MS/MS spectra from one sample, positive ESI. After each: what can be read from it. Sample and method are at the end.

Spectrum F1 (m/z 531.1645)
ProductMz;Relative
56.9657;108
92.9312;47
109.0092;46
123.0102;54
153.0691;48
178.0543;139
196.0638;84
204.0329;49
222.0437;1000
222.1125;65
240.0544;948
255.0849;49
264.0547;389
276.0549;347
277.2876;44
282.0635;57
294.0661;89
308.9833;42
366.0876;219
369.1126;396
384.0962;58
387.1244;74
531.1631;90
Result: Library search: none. Formula candidates: C22H31N2O11S+ (score 0.57, explains 87%). Mass differences fit C6H10O5 to 369.1126. Eluted at 33 s.

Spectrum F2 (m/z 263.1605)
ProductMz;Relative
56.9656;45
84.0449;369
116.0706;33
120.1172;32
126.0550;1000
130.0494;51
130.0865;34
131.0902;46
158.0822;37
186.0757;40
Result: Best ion formula, uncertain: C11H23N2O5+. (p = 0.65). Eluted at 29 s.

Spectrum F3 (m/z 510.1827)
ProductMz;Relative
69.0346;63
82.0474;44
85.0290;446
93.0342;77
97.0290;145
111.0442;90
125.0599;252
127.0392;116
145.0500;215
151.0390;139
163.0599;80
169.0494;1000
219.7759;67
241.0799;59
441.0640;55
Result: [M+NH4]+ of C20H28O14; a weak lead is COc1cc(C(=O)OC2OC(CO)C(O)C(O)C2O)ccc1OC1OC(CO)C(O)C(O)C1O or something close to it. (p = 0.51). Eluted at 29 s.

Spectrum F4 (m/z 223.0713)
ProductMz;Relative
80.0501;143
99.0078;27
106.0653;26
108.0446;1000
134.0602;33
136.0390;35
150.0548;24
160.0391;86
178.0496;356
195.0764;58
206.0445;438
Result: Best ion formula, uncertain: C10H11N2O4+. (p = 0.64). Eluted at 26 s.

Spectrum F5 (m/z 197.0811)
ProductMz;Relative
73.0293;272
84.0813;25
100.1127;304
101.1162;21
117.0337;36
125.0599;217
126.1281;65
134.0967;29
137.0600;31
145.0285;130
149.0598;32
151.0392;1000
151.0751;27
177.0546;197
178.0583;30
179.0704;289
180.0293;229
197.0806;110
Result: Ion C10H13O4+, likely [M+H]+ of C10H12O4; structure open. (p = 0.81). Eluted at 54 s.

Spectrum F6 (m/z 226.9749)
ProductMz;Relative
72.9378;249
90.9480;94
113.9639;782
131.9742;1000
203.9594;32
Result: Reads as inorganic or metal-containing ion. (p = 0.80). Eluted at 3 s.

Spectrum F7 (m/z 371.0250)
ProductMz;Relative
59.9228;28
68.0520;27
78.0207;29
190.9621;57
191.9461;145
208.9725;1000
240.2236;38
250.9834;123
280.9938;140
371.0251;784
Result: Reads as inorganic or metal-containing ion. (p = 0.80). Eluted at 15 s.

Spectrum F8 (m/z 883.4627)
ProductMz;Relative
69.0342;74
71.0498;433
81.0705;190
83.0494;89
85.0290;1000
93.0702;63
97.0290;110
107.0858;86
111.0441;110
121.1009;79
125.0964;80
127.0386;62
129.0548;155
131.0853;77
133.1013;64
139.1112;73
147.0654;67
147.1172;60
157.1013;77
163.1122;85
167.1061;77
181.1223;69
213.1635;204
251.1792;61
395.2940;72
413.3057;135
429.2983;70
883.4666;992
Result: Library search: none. No formula scored well. Small ions: 85.0290 C4H5O2+, 81.0705 C6H9+, 71.0498 C4H7O+. Eluted at 127 s.

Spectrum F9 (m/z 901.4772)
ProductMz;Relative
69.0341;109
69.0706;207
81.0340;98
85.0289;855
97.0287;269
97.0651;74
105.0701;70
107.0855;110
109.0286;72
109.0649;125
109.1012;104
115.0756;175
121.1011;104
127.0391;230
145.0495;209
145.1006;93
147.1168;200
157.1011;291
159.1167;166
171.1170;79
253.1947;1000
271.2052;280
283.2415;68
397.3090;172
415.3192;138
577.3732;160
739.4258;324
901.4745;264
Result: Composition C45H73O18+; not identified further. Class: Steroids and steroid derivatives. (p = 0.99). Eluted at 119 s.

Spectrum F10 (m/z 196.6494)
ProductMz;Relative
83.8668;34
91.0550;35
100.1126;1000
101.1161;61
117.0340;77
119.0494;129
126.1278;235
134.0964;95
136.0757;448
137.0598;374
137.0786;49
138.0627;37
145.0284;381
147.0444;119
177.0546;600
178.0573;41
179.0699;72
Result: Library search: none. No formula scored well. Eluted at 38 s.

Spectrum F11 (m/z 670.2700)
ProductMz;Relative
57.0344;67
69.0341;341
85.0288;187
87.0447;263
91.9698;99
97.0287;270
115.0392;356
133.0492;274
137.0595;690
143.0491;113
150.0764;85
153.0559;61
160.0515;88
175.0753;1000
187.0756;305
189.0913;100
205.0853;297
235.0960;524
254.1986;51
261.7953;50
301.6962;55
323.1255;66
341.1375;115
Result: [M+NH4]+ of C31H40O15; a weak lead is COc1cc(C2OCC3C(c4ccc(OC5OC(COC6OCC(O)(CO)C6O)C(O)C(O)C5O)c(OC)c4)OCC23)ccc1O or something close to it. Class: Lignan glycosides. (p = 0.52). Eluted at 94 s.
Ranked candidates for C31H40O15 [M+NH4]+: COc1cc(C2OCC3C(c4ccc(OC5OCC(O)(CO)C5O)c(OC)c4)OCC23)ccc1OC1OC(CO)C(O)C(O)C1O 0.24; COc1cc(C2OCC3C(c4ccc(OC5OC(COC6OCC(O)(CO)C6O)C(O)C(O)C5O)c(OC)c4)OCC23)ccc1O 0.06; COc1cc(C2OCC3C(c4ccc(OC5OC(CO)C(O)C(O)C5OC5OCC(O)(CO)C5O)c(OC)c4)OCC23)ccc1O 0.05; none of these 0.65

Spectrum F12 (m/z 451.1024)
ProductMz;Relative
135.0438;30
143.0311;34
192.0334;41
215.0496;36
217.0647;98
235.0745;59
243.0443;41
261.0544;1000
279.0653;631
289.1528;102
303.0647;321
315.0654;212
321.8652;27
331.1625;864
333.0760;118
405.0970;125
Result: Best ion formula, uncertain: C24H19O9+. (p = 0.78). Eluted at 43 s.

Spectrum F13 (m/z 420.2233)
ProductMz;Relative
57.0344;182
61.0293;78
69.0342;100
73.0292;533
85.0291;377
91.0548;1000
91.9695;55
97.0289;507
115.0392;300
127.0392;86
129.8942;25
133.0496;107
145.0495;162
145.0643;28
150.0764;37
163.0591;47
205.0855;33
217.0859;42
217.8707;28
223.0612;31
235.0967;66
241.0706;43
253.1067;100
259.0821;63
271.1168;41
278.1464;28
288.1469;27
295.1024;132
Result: Ion C19H34NO9+, likely [M+NH4]+ of C19H30O9; structure open. (p = 0.80). Eluted at 66 s.

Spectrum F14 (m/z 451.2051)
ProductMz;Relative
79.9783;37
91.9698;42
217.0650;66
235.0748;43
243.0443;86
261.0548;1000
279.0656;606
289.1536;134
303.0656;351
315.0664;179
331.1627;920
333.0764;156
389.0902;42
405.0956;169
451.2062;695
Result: Best ion formula, uncertain: C20H32N2NaO8+. Another ion of the same compound would help confirm this. Much of the strong signal is not assigned to this ion. Eluted at 43 s.

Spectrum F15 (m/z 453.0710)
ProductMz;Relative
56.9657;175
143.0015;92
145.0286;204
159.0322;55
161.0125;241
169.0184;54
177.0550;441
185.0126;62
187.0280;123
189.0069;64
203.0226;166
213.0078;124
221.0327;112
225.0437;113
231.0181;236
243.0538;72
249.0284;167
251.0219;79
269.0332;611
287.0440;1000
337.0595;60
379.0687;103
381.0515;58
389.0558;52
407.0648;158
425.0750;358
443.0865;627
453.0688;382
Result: Likely calcium adduct ion: CaC18H21O11+. (p = 0.82). Eluted at 72 s.

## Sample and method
Species: Solanum tuberosum
Acquired on: Orbitrap
Material: tuber skin (periderm)
Extract: methanol with 1% acetic acid
